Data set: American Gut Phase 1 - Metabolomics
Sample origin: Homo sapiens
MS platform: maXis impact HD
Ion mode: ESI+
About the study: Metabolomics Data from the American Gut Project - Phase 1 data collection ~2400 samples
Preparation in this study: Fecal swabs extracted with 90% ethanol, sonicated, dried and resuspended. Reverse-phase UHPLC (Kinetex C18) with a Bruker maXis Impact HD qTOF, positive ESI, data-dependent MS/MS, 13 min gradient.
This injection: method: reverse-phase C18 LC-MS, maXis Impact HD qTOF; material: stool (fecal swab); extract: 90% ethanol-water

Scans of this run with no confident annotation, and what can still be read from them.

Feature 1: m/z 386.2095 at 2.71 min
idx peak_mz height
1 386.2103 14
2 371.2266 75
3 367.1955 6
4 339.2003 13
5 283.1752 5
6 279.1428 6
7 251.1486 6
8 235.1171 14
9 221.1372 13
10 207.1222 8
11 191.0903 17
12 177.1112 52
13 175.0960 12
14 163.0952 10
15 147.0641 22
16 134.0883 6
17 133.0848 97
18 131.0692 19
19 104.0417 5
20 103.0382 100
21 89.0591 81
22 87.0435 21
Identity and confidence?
Reads as magnesium adduct ion (MgC13H34N2O9+).

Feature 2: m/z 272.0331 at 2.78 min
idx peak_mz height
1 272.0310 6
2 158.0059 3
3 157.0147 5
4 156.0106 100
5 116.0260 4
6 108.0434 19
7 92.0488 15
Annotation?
Tentative composition C9H11N4O2S2+. The selected precursor is its M+1 isotope peak.

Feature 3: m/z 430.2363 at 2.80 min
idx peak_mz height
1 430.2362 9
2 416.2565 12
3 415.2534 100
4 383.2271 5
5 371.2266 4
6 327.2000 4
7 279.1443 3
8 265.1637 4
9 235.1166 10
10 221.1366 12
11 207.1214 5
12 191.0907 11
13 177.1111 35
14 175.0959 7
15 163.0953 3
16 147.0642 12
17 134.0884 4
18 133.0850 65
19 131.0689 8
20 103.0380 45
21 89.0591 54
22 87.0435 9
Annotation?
Fragments with one fitting formula: 103.0380 C4H7O3+, 89.0591 C4H9O2+, 87.0435 C4H7O2+. Possible markers: 89.0591 (polyethylene glycol unit). Formula: undetermined. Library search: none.

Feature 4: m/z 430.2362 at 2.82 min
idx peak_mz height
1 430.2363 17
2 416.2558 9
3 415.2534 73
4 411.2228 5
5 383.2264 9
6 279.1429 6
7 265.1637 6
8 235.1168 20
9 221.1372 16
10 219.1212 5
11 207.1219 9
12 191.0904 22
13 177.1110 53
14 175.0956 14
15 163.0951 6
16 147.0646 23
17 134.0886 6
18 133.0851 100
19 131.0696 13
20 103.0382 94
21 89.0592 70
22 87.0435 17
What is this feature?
Fragments with one fitting formula: 103.0382 C4H7O3+, 89.0592 C4H9O2+, 87.0435 C4H7O2+. Possible markers: 89.0592 (polyethylene glycol unit). Formula: undetermined. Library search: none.

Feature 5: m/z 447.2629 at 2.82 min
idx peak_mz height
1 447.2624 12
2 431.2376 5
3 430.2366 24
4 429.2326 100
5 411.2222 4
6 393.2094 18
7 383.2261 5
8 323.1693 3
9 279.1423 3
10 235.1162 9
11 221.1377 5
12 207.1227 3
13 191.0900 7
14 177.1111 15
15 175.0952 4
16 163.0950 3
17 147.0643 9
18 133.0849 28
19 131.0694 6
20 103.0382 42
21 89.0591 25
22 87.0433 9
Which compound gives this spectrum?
Fragments with one fitting formula: 103.0382 C4H7O3+, 89.0591 C4H9O2+, 87.0433 C4H7O2+. Possible markers: 89.0591 (polyethylene glycol unit). Formula: undetermined. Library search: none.

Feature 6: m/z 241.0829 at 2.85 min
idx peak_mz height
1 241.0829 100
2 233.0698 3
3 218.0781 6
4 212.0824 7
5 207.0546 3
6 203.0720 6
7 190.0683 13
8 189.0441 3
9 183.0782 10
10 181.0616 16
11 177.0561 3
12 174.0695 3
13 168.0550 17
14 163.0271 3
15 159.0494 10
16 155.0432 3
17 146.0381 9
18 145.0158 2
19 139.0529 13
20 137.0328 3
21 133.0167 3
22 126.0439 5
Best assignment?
Mass differences fit C2H4O2 to 181.0616. Formula: undetermined. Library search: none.

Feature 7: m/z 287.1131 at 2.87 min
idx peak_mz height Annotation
1 287.1130 100 C14H15N4O3+ precursor
2 265.0717 1
3 244.1049 5
4 243.0857 23 C12H11N4O2+ (C2H4O lost)
5 216.1135 2
6 216.0747 3 C11H10N3O2+ (C3H5NO lost)
7 200.0712 1
8 198.0653 6 C11H8N3O+ (C3H7NO2 lost)
9 189.1020 3 C11H13N2O+ (C3H2N2O2 lost)
10 186.1022 1 C11H12N3+ (C3H3NO3 lost)
11 173.1067 6 C11H13N2+ (C3H2N2O3 lost)
12 172.0865 13 C10H10N3+ (C4H5NO3 lost)
13 171.9673 1
14 170.0701 3 C10H8N3+ (C4H7NO3 lost)
15 159.0802 1 C11H11O+ (C3H4N4O2 lost)
16 158.0852 2
17 157.0717 1 C5H9N4O2+ (C9H6O lost)
18 149.0031 2
19 145.0750 2 C9H9N2+ (C5H6N2O3 lost)
20 143.0766 1
21 130.0651 1 C9H8N+ (C5H7N3O3 lost)
22 84.0796 1 C5H10N+
What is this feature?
[M+H]+ of C14H14N4O3, probably 10-(2-hydroxyethyl)-7,8-dimethylbenzo[g]pteridine-2,4-dione, Cc1cc2nc3c(=O)[nH]c(=O)nc-3n(CCO)c2cc1C. Likely class: Pteridines and derivatives.
Candidates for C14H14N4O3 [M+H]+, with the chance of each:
- 10-(2-hydroxyethyl)-7,8-dimethylbenzo[g]pteridine-2,4-dione, Cc1cc2nc3c(=O)[nH]c(=O)nc-3n(CCO)c2cc1C 0.73
- something else 0.27

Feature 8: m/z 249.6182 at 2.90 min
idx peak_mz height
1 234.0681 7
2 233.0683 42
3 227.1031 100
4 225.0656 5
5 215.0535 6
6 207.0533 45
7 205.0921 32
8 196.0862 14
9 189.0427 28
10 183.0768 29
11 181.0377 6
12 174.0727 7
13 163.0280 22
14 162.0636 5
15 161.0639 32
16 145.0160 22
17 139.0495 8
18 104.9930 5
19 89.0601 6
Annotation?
Formula: undetermined. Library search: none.

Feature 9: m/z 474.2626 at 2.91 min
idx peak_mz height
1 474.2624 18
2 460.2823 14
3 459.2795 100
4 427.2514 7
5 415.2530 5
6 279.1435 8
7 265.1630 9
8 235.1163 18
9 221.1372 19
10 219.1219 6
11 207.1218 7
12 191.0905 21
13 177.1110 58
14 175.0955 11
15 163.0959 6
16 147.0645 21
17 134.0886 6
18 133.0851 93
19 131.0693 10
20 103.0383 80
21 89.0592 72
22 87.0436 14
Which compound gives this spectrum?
Fragments with one fitting formula: 103.0383 C4H7O3+, 89.0592 C4H9O2+, 87.0436 C4H7O2+. Possible markers: 89.0592 (polyethylene glycol unit). Formula: undetermined. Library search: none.

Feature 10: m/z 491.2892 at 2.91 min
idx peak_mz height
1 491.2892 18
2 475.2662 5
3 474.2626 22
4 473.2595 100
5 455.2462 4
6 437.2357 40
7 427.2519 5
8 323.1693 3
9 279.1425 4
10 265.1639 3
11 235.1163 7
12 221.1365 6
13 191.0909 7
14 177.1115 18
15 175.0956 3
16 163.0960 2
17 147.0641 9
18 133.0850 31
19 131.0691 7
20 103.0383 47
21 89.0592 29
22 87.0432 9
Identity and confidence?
Tentative composition C28H44O5P+. This spectrum alone may not be enough to confirm it.

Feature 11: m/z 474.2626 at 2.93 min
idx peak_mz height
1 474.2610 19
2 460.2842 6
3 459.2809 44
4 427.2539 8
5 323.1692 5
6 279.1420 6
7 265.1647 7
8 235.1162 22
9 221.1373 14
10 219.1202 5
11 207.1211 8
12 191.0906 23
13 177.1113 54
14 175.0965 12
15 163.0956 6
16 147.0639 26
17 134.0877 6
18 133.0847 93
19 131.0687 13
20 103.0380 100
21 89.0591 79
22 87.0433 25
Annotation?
Fragments with one fitting formula: 103.0380 C4H7O3+, 89.0591 C4H9O2+, 87.0433 C4H7O2+. Possible markers: 89.0591 (polyethylene glycol unit). Formula candidates: C23H41NO7P+ 0.32. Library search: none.

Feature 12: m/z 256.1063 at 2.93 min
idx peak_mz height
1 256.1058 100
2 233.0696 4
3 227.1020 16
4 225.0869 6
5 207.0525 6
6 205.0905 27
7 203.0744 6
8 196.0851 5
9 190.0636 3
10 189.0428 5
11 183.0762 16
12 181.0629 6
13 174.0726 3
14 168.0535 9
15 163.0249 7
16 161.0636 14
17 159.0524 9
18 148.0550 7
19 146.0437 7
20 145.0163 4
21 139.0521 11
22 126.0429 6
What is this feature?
Mass differences fit C2H4O2 to 196.0851. Formula: undetermined. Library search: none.

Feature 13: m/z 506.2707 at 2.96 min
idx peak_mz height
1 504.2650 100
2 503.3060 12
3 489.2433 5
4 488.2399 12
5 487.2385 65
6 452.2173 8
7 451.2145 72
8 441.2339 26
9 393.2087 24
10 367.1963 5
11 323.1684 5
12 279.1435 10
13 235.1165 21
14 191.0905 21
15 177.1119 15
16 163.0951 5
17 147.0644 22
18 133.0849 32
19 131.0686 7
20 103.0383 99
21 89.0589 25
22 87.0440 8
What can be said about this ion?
Fragments with one fitting formula: 103.0383 C4H7O3+, 89.0589 C4H9O2+, 87.0440 C4H7O2+. Possible markers: 89.0589 (polyethylene glycol unit). Formula: undetermined. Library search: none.

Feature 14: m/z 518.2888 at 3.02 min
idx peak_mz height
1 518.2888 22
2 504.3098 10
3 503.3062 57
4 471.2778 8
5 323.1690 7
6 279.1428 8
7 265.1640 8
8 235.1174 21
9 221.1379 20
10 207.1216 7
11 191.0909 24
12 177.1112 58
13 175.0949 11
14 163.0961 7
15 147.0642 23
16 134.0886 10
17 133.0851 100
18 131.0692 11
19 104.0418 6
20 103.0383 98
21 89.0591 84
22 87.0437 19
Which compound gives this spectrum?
Fragments with one fitting formula: 103.0383 C4H7O3+, 89.0591 C4H9O2+, 87.0437 C4H7O2+. Possible markers: 89.0591 (polyethylene glycol unit). Formula candidates: C25H45NO8P+ 0.12. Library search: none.

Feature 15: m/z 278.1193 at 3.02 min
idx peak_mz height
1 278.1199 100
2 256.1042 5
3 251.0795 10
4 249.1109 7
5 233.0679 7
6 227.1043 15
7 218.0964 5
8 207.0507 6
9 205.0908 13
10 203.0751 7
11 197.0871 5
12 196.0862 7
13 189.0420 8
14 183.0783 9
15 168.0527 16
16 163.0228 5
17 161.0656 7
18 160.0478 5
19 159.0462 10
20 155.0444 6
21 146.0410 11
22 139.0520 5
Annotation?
Mass differences fit C2H4O2 to 218.0964. Formula: undetermined. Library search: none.

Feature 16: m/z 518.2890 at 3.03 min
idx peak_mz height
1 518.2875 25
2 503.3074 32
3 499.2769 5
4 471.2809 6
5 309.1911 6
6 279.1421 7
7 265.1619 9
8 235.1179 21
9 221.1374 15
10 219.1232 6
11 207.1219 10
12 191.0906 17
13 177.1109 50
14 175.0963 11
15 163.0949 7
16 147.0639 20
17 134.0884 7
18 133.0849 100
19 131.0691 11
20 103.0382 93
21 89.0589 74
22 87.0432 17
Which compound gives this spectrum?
Fragments with one fitting formula: 103.0382 C4H7O3+, 89.0589 C4H9O2+, 87.0432 C4H7O2+. Possible markers: 89.0589 (polyethylene glycol unit). Formula candidates: C25H45NO8P+ 0.08. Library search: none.

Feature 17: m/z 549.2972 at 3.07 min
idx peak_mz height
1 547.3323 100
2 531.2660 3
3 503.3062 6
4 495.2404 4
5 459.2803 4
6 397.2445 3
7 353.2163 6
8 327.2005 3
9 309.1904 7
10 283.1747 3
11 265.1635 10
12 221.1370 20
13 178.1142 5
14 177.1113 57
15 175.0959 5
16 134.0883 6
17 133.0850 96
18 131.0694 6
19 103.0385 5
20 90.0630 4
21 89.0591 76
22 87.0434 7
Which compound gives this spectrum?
Fragments with one fitting formula: 89.0591 C4H9O2+, 87.0434 C4H7O2+. Possible markers: 89.0591 (polyethylene glycol unit). Formula: undetermined. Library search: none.

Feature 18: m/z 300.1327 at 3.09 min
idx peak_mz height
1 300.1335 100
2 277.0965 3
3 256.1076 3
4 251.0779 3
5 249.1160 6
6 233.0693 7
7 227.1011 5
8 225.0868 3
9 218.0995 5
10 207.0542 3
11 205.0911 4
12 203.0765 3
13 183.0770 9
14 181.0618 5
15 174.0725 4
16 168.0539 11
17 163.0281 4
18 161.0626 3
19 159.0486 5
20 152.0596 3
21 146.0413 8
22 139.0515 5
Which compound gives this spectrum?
Tentative composition C11H19ClN7O+. This scan alone may not settle the call.

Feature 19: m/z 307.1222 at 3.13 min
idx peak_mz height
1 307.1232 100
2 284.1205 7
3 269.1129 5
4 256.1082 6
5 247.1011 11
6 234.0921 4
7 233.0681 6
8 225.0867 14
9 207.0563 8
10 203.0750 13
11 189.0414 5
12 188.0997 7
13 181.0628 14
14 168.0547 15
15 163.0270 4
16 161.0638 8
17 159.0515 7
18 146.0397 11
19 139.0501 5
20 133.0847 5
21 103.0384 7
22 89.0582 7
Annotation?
Mass differences fit C2H4O2 to 247.1011, C6H10O4 to 161.0638. Fragments with one fitting formula: 103.0384 C4H7O3+. Formula: undetermined. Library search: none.

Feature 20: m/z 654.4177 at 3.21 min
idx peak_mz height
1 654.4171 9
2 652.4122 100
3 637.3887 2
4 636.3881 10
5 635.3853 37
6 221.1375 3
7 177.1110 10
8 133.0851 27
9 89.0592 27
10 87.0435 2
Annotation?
[M+NH4]+ of C28H58O15, probably HO-PEG14-OH, OCCOCCOCCOCCOCCOCCOCCOCCOCCOCCOCCOCCOCCOCCO. The selected precursor is its M+2 isotope peak.

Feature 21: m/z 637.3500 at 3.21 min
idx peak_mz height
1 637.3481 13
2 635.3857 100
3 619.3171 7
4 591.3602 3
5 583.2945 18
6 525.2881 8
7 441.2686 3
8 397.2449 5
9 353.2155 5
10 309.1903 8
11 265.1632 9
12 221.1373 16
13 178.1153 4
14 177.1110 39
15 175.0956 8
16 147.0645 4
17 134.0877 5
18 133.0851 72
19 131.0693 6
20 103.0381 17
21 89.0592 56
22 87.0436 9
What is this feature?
Fragments with one fitting formula: 103.0381 C4H7O3+, 89.0592 C4H9O2+, 87.0436 C4H7O2+. Possible markers: 89.0592 (polyethylene glycol unit). Formula: undetermined. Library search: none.

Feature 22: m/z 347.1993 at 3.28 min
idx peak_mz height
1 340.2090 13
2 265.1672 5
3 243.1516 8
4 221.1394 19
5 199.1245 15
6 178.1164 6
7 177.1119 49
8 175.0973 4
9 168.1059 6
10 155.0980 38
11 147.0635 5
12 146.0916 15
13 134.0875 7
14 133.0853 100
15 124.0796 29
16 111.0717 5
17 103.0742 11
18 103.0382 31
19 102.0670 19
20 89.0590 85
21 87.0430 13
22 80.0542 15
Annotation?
Reads as magnesium adduct ion (MgC18H31N2OS+).
